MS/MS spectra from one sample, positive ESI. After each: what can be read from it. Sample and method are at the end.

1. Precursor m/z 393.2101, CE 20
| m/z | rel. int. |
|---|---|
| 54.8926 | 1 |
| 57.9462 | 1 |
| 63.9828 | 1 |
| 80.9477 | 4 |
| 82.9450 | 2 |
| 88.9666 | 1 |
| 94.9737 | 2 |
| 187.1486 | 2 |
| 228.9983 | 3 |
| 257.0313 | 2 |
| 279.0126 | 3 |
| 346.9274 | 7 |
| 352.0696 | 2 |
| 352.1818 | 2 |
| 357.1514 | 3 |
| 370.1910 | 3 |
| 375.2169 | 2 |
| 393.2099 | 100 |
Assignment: The ion is C16H34NaO9+. This ion alone may not settle the call.

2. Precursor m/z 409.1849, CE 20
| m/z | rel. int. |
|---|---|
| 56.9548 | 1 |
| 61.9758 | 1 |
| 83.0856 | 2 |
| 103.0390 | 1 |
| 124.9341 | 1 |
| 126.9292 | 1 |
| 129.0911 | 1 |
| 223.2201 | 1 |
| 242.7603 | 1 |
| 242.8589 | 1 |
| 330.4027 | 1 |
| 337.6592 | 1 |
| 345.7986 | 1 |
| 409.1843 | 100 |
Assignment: Low-mass fragments fit 129.0911 C7H13O2+, 103.0390 C4H7O3+, 83.0856 C6H11+.

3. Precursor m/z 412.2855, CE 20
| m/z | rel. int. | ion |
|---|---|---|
| 76.0394 | 4 | C2H6NO2+ |
| 80.9479 | 2 |  |
| 142.1448 | 2 |  |
| 152.1575 | 2 |  |
| 158.0814 | 8 | C7H12NO3+ |
| 178.2255 | 3 |  |
| 180.9036 | 2 |  |
| 199.1485 | 3 | C15H19+ |
| 213.1634 | 3 | C16H21+ loss of C10H17NO3 |
| 227.1800 | 3 | C17H23+ loss of C9H15NO3 |
| 232.9289 | 2 |  |
| 241.1954 | 4 | C18H25+ loss of C8H13NO3 |
| 244.0000 | 2 |  |
| 250.0897 | 2 |  |
| 282.9053 | 3 |  |
| 319.2419 | 6 | C24H31+ loss of C2H7NO3 |
| 337.2533 | 24 | C24H33O+ loss of C2H5NO2 |
| 344.9424 | 2 |  |
| 371.1144 | 2 |  |
| 374.8295 | 2 |  |
| 402.3791 | 2 |  |
| 412.2852 | 100 | C26H38NO3+ (precursor) |
Assignment: Ion C26H38NO3+, likely [M+H]+ of C26H37NO3; structure open.

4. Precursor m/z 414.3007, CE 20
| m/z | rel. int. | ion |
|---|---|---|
| 76.0393 | 9 | C2H6NO2+ |
| 80.9479 | 3 |  |
| 89.0596 | 7 |  |
| 91.0574 | 3 |  |
| 133.0858 | 9 |  |
| 149.1327 | 2 | C11H17+ |
| 158.0810 | 7 | C7H12NO3+ (piece *C(C)CCC(=O)NCC(=O)O) |
| 161.1325 | 3 | C12H17+ |
| 175.1479 | 5 | C13H19+ |
| 189.1639 | 5 | C14H21+ |
| 201.1638 | 10 | C15H21+ |
| 212.1290 | 3 | C11H18NO3+ |
| 215.1792 | 9 | C16H23+ loss of C10H17NO3 |
| 238.1440 | 4 | C13H20NO3+ loss of C13H20 |
| 252.1591 | 4 | C14H22NO3+ loss of C12H18 |
| 257.1908 | 3 | C18H25O+ loss of C8H15NO2 |
| 264.1599 | 3 | C15H22NO3+ loss of C11H18 |
| 321.2581 | 10 | C24H33+ loss of C2H7NO3 |
| 339.2687 | 28 | C24H35O+ loss of C2H5NO2 |
| 373.2169 | 5 |  |
| 391.2262 | 3 |  |
| 414.3005 | 100 | C26H40NO3+ (precursor) |
Assignment: [M+H-2H2O]+ of C26H43NO5, probably Glycoursodeoxycholic acid, CC(CCC(=O)NCC(=O)O)C1CCC2C3C(O)CC4CC(O)CCC4(C)C3CCC12C.
Structure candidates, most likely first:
Glycoursodeoxycholic acid, CC(CCC(=O)NCC(=O)O)C1CCC2C3C(O)CC4CC(O)CCC4(C)C3CCC12C as [M+H-2H2O]+, p=0.78
Glycohyodeoxycholic acid, CC(CCC(=O)NCC(=O)O)C1CCC2C3CC(O)C4CC(O)CCC4(C)C3CCC12C as [M+H-2H2O]+, p=0.06
CC(CCC(=O)NCC(=O)O)C1CCC2C3CC=C4CC(O)CCC4(C)C3CCC12C as [M+H-H2O]+, p=0.03
none of these, p=0.13

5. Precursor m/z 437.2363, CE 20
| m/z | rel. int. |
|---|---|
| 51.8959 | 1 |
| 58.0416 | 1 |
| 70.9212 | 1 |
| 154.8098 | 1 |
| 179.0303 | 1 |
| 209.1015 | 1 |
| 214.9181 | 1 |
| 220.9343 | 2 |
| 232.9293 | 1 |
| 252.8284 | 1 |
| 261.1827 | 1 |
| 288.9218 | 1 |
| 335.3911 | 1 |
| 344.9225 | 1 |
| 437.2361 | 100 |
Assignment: Best ion formula, uncertain: C18H38NaO10+. This ion alone may not settle the call.

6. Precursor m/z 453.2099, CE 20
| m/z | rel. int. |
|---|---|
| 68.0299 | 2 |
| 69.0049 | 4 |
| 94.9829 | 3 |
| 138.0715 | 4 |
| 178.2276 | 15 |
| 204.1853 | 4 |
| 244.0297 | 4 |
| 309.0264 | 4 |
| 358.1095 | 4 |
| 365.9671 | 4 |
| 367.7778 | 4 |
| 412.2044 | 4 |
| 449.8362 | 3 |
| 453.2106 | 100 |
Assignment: Best ion formula, uncertain: C18H38KO10+. This ion alone may not settle the call.

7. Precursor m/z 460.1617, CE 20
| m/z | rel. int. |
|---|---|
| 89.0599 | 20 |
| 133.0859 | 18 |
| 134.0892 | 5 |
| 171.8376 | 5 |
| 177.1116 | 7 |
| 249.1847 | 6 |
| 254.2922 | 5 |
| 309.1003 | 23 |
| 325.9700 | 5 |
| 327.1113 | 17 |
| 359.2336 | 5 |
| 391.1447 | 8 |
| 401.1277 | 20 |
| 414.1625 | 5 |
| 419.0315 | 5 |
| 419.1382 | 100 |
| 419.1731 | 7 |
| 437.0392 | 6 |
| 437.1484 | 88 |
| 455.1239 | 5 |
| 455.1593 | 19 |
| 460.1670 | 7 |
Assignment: Low-mass fragments fit 133.0859 C6H13O3+, 89.0599 C4H9O2+.

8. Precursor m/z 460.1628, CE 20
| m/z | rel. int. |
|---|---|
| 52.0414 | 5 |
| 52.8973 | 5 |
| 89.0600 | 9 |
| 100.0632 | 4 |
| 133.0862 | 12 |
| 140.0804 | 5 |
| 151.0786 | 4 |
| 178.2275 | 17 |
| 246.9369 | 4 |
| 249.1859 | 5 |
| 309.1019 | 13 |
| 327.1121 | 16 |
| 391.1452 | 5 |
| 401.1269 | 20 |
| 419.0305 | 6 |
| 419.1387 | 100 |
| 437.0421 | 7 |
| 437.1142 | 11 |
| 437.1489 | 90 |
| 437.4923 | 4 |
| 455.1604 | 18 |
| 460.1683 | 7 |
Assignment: Low-mass fragments fit 133.0862 C6H13O3+, 89.0600 C4H9O2+.

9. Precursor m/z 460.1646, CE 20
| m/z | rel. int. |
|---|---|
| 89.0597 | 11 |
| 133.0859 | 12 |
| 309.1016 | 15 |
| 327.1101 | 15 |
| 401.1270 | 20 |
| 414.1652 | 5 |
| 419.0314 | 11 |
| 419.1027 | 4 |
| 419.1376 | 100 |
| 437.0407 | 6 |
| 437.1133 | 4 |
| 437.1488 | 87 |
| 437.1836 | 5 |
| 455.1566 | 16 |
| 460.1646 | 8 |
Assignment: Low-mass fragments fit 133.0859 C6H13O3+, 89.0597 C4H9O2+.

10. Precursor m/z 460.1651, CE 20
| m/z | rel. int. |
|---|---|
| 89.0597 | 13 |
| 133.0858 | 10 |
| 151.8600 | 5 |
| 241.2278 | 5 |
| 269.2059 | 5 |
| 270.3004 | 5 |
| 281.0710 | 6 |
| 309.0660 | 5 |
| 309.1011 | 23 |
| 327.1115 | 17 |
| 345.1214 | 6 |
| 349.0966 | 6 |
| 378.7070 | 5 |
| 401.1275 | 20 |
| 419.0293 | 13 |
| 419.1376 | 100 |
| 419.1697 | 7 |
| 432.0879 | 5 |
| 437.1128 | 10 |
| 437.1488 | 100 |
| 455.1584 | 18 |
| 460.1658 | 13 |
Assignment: Low-mass fragments fit 133.0858 C6H13O3+, 89.0597 C4H9O2+.

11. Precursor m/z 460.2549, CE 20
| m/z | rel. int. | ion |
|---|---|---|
| 81.0700 | 5 | C6H9+ |
| 95.0859 | 10 | C7H11+ |
| 109.1012 | 8 | C8H13+ |
| 115.0390 | 6 | C5H7O3+ |
| 121.1016 | 4 | C9H13+ |
| 137.1326 | 15 | C10H17+ |
| 165.0912 | 4 | C10H13O2+ |
| 189.1638 | 12 | C14H21+ |
| 193.1223 | 4 | C12H17O2+ |
| 213.1639 | 9 | C16H21+ |
| 231.1747 | 17 | C16H23O+ |
| 249.1853 | 100 | C16H25O2+ |
| 267.1960 | 8 | C16H27O3+ loss of C6H11NO6 |
Assignment: Ion C22H38NO9+, likely [M+NH4]+ of C22H34O9; structure open.

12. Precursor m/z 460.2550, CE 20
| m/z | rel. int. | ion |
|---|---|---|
| 81.0700 | 5 | C6H9+ |
| 95.0856 | 7 | C7H11+ |
| 109.1013 | 6 | C8H13+ |
| 115.0392 | 6 | C5H7O3+ |
| 137.1328 | 17 | C10H17+ |
| 189.1645 | 15 | C14H21+ |
| 193.1231 | 6 | C12H17O2+ |
| 213.1641 | 9 | C16H21+ |
| 231.1746 | 17 | C16H23O+ |
| 249.1854 | 100 | C16H25O2+ |
| 267.1959 | 6 | C16H27O3+ loss of C6H11NO6 |
| 419.2114 | 7 |  |
| 437.2223 | 5 |  |
Assignment: Ion C22H38NO9+, likely [M+NH4]+ of C22H34O9; structure open.

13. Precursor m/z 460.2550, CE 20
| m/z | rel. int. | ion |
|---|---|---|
| 81.0700 | 7 | C6H9+ |
| 95.0857 | 11 | C7H11+ |
| 109.1011 | 6 | C8H13+ |
| 115.0391 | 5 | C5H7O3+ |
| 121.1010 | 5 | C9H13+ |
| 133.0862 | 5 | C6H13O3+ |
| 137.1326 | 12 | C10H17+ |
| 167.0857 | 6 | C13H11+ |
| 178.2279 | 6 |  |
| 189.1642 | 17 | C14H21+ |
| 193.1225 | 5 | C12H17O2+ |
| 203.1798 | 4 | C15H23+ |
| 213.1637 | 9 | C16H21+ |
| 231.1750 | 18 | C16H23O+ |
| 249.1853 | 100 | C16H25O2+ |
| 267.1963 | 9 | C16H27O3+ loss of C6H11NO6 |
| 302.3074 | 4 |  |
| 419.0704 | 6 |  |
Assignment: Ion C22H38NO9+, likely [M+NH4]+ of C22H34O9; structure open.

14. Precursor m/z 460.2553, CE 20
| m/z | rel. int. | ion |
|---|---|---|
| 81.0700 | 5 | C6H9+ |
| 90.1152 | 5 |  |
| 95.0857 | 7 | C7H11+ |
| 109.1014 | 10 | C8H13+ |
| 115.0391 | 6 | C5H7O3+ |
| 133.0861 | 9 | C6H13O3+ |
| 137.1326 | 15 | C10H17+ |
| 153.0908 | 5 | C9H13O2+ |
| 167.0863 | 5 | C13H11+ |
| 178.2243 | 8 |  |
| 179.1076 | 5 | C11H15O2+ |
| 189.1642 | 14 | C14H21+ |
| 207.1381 | 7 | C13H19O2+ |
| 213.1642 | 8 | C16H21+ |
| 231.1745 | 14 | C16H23O+ |
| 249.1853 | 100 | C16H25O2+ |
| 264.8385 | 4 |  |
| 267.1962 | 9 | C16H27O3+ loss of C6H11NO6 |
| 419.0300 | 17 |  |
| 419.1735 | 7 |  |
| 437.0415 | 17 |  |
| 437.2221 | 5 |  |
Assignment: Ion C22H38NO9+, likely [M+NH4]+ of C22H34O9; structure open.

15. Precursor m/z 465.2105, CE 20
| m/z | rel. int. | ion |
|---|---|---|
| 251.8991 | 4 |  |
| 289.1780 | 100 | C16H26NaO3+ loss of C6H8O6 |
| 445.1885 | 16 |  |
| 465.2146 | 13 | C22H34NaO9+ (precursor) |
Assignment: Best ion formula, uncertain: C22H34NaO9+. A better scan would help confirm this.

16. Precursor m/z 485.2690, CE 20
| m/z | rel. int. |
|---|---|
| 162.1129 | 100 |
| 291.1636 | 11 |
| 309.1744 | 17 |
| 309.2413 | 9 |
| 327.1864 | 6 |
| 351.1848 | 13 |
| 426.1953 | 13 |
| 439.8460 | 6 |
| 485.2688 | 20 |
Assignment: Neutral losses: C3H9N to 426.1953. Low-mass fragments fit 162.1129 C7H16NO3+.

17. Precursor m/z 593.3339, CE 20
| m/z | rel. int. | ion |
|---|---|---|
| 180.1022 | 10 | C10H14NO2+ |
| 303.1707 | 100 | C17H23N2O3+ |
| 468.2499 | 11 | C26H34N3O5+ loss of C7H11NO |
Assignment: [M+H]+ of C33H44N4O6, probably Urobilinogen, CCC1=C(C)C(Cc2[nH]c(Cc3[nH]c(CC4NC(=O)C(C)=C4CC)c(C)c3CCC(=O)O)c(CCC(=O)O)c2C)NC1=O.
Structure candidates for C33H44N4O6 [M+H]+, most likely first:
Urobilinogen, CCC1=C(C)C(Cc2[nH]c(Cc3[nH]c(CC4NC(=O)C(C)=C4CC)c(C)c3CCC(=O)O)c(CCC(=O)O)c2C)NC1=O, p=0.71
CCC1=C(C)C(Cc2[nH]c(Cc3[nH]c(CC4NC(=O)C(CC)=C4C)c(C)c3CCC(=O)O)c(CCC(=O)O)c2C)NC1=O, p=0.06
none of these, p=0.23

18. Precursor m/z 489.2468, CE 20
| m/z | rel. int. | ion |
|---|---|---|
| 58.0694 | 5 |  |
| 142.9472 | 5 |  |
| 143.1219 | 4 |  |
| 199.0217 | 9 | C6H8NaO6+ |
| 203.0669 | 5 |  |
| 211.1308 | 4 | C10H20NaO3+ |
| 248.9593 | 4 |  |
| 282.9088 | 4 |  |
| 289.1751 | 5 |  |
| 313.2150 | 100 | C19H30NaO2+ loss of C6H8O6 |
| 471.2380 | 5 |  |
| 486.9031 | 5 |  |
| 489.2458 | 94 | C25H38NaO8+ (precursor) |
Assignment: [M+Na]+ of C25H38O8; a weak lead is Androsterone glucuronide, CC12CCC3C(CCC4CC(OC5OC(C(=O)O)C(O)C(O)C5O)CCC43C)C1CCC2=O or something close to it.
Structure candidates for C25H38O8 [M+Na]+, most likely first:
Androsterone glucuronide, CC12CCC3C(CCC4CC(OC5OC(C(=O)O)C(O)C(O)C5O)CCC43C)C1CCC2=O, p=0.44
none of these, p=0.56

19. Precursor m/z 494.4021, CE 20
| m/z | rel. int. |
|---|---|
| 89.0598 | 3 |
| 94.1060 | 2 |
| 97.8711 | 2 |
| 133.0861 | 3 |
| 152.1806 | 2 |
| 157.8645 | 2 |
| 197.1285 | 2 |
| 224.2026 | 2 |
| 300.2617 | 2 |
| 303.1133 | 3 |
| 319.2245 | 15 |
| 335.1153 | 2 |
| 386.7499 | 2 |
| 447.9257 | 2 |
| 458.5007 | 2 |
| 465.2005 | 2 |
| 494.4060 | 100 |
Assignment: Low-mass fragments fit 133.0861 C6H13O3+, 89.0598 C4H9O2+.

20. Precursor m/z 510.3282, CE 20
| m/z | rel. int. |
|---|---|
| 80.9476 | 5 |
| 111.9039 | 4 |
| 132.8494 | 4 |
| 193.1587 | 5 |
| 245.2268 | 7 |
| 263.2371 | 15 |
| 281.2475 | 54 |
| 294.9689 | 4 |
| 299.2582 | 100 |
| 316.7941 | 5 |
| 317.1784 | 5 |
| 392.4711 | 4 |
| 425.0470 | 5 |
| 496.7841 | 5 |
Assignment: Ranked ion formulas (unconfirmed): C24H48NO10+, score 0.57. Top candidate: [M+NH4]+ of C24H44O10. If C24H48NO10+: fragments: 299.2582 C18H35O3+, 281.2475 C18H33O2+, 263.2371 C18H31O+, 245.2268 C18H29+, 193.1587 C13H21O+.

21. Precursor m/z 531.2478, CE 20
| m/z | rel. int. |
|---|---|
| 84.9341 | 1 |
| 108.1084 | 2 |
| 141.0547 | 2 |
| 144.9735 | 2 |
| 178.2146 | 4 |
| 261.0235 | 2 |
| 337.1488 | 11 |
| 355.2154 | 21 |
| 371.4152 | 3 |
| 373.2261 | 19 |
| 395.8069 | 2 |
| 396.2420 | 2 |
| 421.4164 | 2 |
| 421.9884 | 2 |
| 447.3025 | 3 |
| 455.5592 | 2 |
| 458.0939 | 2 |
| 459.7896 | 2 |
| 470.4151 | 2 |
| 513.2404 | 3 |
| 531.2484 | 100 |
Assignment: Neutral losses: C6H8O6 to 355.2154. Low-mass fragments fit 141.0547 C7H9O3+. Ranked ion formulas (unconfirmed): C23H39N4O8S+, score 0.09.

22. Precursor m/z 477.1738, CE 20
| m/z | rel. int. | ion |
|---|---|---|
| 301.1413 | 100 | C16H22NaO4+ loss of C6H8O6 |
| 477.1733 | 28 | C22H30NaO10+ (precursor) |
Assignment: Ion C22H30NaO10+, likely [M+Na]+ of C22H30O10; structure open.

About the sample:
Organism listed for the study: Homo sapiens
Project: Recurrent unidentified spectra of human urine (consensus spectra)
